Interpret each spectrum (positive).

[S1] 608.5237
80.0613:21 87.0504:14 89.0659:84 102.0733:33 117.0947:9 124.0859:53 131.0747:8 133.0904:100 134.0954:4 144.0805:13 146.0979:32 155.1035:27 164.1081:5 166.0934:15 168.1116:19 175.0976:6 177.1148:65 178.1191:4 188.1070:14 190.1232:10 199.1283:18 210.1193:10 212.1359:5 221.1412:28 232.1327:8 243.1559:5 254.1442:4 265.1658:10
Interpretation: No formula scored well. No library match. It comes off at 4.3 min.

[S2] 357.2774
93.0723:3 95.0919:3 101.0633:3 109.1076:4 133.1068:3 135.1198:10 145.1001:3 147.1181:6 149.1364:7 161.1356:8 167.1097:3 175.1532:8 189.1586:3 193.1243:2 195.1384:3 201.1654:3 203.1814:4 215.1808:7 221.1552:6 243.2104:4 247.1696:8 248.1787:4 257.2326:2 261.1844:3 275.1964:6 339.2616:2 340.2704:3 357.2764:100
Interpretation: Best ion formula, uncertain: C24H37O2+. It comes off at 4.4 min.

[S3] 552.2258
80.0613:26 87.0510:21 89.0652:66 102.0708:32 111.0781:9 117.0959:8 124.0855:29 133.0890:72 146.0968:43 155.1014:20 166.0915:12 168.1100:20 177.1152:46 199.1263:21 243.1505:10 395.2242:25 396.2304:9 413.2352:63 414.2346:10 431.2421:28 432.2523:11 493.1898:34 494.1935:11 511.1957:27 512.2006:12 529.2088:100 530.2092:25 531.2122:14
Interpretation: No formula scored well. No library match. It comes off at 4.4 min.

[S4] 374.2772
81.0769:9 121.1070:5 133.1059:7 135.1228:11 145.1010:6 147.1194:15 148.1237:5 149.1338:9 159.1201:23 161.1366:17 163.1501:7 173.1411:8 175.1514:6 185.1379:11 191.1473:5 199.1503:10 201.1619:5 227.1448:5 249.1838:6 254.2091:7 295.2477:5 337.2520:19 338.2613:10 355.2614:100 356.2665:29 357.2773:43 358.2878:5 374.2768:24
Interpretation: No formula scored well. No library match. It comes off at 4.4 min.

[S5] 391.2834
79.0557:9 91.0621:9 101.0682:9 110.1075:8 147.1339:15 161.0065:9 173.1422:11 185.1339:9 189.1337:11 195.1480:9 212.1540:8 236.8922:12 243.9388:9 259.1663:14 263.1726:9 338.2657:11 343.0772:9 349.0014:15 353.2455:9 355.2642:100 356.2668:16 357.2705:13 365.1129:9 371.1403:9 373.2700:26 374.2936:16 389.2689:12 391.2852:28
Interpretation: Likely formula C24H38O4 ([M+H]+, ion C24H39O4+). It comes off at 4.4 min.

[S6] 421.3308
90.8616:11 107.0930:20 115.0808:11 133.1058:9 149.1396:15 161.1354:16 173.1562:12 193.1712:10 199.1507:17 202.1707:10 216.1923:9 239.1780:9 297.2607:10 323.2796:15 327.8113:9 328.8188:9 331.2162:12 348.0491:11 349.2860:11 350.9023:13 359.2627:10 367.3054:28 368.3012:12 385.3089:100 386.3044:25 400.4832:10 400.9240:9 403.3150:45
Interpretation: Tentatively Obeticholic acid, CCC1C(O)C2C3CCC(C(C)CCC(=O)O)C3(C)CCC2C2(C)CCC(O)CC12 or a related isomer (C26H44O4, [M+H]+). Much of the strong signal is not assigned to this ion. It comes off at 4.5 min.

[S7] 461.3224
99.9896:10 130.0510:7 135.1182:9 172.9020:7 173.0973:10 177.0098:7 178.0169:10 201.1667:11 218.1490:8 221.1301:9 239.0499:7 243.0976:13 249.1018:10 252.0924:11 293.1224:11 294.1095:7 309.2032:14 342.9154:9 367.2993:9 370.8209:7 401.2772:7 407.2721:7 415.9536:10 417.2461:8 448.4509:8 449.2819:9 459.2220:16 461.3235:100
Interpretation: Best ion formula, uncertain: C28H45O5+. This scan alone may not settle the call. It comes off at 4.5 min.

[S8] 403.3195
93.0756:7 119.0896:6 121.1047:12 135.1235:8 157.1033:11 195.1201:9 197.1319:9[C15H17+] 200.1551:8 213.1655:9[C16H21+ (loss of C10H22O3)] 215.1801:9[C16H23+ (loss of C10H20O3)] 222.0417:7 239.1769:18 240.1898:7 241.1139:7 241.1953:8[C18H25+ (loss of C8H18O3)] 250.0894:6 253.1956:13 303.2318:9[C20H31O2+ (loss of C6H12O)] 313.2608:10 349.2904:9[C26H37+ (loss of 3 H2O)] 367.3004:31[C26H39O+ (loss of 2 H2O)] 369.2707:6 381.0225:6 384.2334:9 385.3107:100[C26H41O2+ (loss of H2O)] 386.3166:25 387.3129:8 403.3178:35[C26H43O3+ (precursor)]
Interpretation: Best ion formula, uncertain: C26H43O3+. It comes off at 4.5 min.

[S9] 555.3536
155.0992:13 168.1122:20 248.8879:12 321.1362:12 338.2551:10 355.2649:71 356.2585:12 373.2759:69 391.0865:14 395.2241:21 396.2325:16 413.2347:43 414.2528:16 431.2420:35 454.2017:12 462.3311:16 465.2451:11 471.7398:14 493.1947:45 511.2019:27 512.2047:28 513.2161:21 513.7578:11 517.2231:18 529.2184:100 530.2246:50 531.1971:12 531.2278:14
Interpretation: Best ion formula, uncertain: C30H51O9+. This scan alone may not settle the call. Much of the strong signal is not assigned to this ion. It comes off at 4.5 min.

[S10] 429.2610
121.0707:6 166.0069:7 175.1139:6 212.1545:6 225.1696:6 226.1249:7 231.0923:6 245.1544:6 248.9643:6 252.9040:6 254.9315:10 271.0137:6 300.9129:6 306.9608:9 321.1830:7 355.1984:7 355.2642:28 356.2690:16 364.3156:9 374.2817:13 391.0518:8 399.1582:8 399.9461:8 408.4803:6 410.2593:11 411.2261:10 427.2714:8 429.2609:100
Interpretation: Best ion formula, uncertain: C24H38NaO5+. This scan alone may not settle the call. It comes off at 4.5 min.

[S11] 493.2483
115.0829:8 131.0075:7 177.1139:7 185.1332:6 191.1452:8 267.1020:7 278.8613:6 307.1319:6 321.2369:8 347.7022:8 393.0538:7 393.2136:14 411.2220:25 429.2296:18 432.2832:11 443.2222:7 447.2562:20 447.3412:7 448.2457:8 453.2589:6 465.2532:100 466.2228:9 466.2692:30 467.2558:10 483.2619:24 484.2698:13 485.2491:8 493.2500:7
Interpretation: Mass differences fit CO to 465.2532, CH2O2 + H2O to 429.2296. No formula scored well. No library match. It comes off at 4.6 min.

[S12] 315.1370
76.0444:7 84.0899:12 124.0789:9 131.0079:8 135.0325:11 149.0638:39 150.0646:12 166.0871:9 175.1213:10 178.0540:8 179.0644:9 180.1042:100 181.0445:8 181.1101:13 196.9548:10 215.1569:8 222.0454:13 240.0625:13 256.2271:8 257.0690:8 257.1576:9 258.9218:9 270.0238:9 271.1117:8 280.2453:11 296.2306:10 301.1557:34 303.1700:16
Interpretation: Best ion formula, uncertain: C17H19N2O4+. This scan alone may not settle the call. Much of the strong signal is not assigned to this ion. It comes off at 4.6 min.

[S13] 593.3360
121.0947:2 122.0665:2 124.0818:8 136.0819:5 162.0985:2 164.0754:5 179.0959:2 180.0772:3 180.1048:100 181.1092:12 182.1066:2 270.1419:2 301.1560:42[C17H21N2O3+] 302.1598:8 303.1086:2 303.1714:97[C17H23N2O3+] 304.1763:18 343.1667:30 344.1729:23 345.1860:2 466.2365:10 467.2353:2 468.2494:25[C26H34N3O5+ (loss of C7H11NO)] 469.2527:9 590.3224:2 591.2434:2 591.3163:10 593.3363:7[C33H45N4O6+ (precursor)]
Interpretation: Likely formula C33H44N4O6 ([M+H]+, ion C33H45N4O6+). It comes off at 4.7 min.
Ranked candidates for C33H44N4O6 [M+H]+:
Urobilinogen, CCC1=C(C)C(Cc2[nH]c(Cc3[nH]c(CC4NC(=O)C(C)=C4CC)c(C)c3CCC(=O)O)c(CCC(=O)O)c2C)NC1=O: 47%
CCC1=C(C)C(Cc2[nH]c(Cc3[nH]c(CC4NC(=O)C(CC)=C4C)c(C)c3CCC(=O)O)c(CCC(=O)O)c2C)NC1=O: 14%
something else: 39%

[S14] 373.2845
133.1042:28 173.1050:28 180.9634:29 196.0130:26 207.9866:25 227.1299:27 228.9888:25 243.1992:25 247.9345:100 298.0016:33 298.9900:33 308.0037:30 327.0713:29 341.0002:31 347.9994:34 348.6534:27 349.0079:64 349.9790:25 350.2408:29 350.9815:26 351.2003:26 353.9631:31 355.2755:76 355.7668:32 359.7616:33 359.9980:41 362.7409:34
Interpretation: Best ion formula, uncertain: C23H37N2O2+. Much of the strong signal is not assigned to this ion. It comes off at 4.8 min.

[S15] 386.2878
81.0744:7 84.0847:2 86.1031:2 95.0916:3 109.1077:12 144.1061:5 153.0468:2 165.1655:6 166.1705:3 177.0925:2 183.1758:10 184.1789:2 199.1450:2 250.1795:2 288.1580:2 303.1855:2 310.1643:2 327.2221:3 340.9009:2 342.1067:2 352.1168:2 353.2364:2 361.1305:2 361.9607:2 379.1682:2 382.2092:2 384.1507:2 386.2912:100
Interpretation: Best ion formula, uncertain: C21H40NO5+. This scan alone may not settle the call. It comes off at 4.8 min.

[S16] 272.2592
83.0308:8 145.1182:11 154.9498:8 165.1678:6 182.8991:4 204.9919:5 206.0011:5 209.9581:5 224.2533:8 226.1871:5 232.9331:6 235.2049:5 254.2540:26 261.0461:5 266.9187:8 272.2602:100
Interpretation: Best ion formula, uncertain: C16H34NO2+. It comes off at 4.9 min.

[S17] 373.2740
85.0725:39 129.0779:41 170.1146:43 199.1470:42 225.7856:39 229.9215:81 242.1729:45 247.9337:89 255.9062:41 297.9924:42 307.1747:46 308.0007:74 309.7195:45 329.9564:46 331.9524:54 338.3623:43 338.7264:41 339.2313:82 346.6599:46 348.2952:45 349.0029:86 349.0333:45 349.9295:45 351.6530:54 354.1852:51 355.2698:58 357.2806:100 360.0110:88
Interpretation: Best ion formula, uncertain: C24H37O3+. Much of the strong signal is not assigned to this ion. It comes off at 4.9 min.

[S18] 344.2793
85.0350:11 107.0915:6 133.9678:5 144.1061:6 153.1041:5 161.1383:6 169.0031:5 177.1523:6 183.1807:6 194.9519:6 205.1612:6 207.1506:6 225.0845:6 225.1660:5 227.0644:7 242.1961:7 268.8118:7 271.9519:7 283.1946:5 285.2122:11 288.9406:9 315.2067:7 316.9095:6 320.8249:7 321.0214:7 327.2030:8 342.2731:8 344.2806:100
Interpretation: Best ion formula, uncertain: C19H38NO4+. It comes off at 5.0 min.

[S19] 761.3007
107.9979:7 130.9761:7 155.0204:8[C4H3N4O3+] 160.9876:8 184.0760:10[C12H10NO+] 198.0865:7[C8H12N3O3+] 227.0200:7 241.1327:6[C15H17N2O+] 242.1470:8 243.1343:6[C11H19N2O4+] 261.1445:6[C11H21N2O5+] 279.0875:7 299.1412:52 306.8788:8 329.1815:7 337.6642:6 355.1820:7 359.8370:8 370.9367:7 399.0678:6 473.0165:7 475.1702:100 476.1729:42 477.1837:11 549.6756:7 601.7236:7 622.0113:13 761.3027:19[C39H45N4O12+ (precursor)]
Interpretation: Best ion formula, uncertain: C39H45N4O12+. This scan alone may not settle the call. It comes off at 5.0 min.
Ranked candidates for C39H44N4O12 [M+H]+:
Bilirubin glucuronide, C=CC1=C(C)C(=Cc2[nH]c(Cc3[nH]c(C=C4NC(=O)C(C)=C4C=C)c(C)c3CCC(=O)O)c(CCC(=O)OC3OC(C(=O)O)C(O)C(O)C3O)c2C)NC1=O: 17%
mono(glucosyluronic acid)bilirubin, C=CC1=C(C)C(=Cc2[nH]c(Cc3[nH]c(C=C4NC(=O)C(C)=C4C=C)c(C)c3CCC(=O)OC3OC(C(=O)O)C(O)C(O)C3O)c(CCC(=O)O)c2C)NC1=O: 10%
C=CC1=C(C)C(=Cc2[nH]c(Cc3[nH]c(C=C4NC(=O)C(C)=C4C=C)c(C)c3CCC(=O)O)c(CCC(=O)OC3C(O)OC(C(=O)O)C(O)C3O)c2C)NC1=O: 5%
something else: 68%

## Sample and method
Source: Homo sapiens
Instrument: impact
Time: day 18
Method: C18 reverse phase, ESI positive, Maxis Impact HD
Material: feces
Clinical group: healthy
Extract: ethanol-water (9:1)
Title: Malawi Legume Study
MassIVE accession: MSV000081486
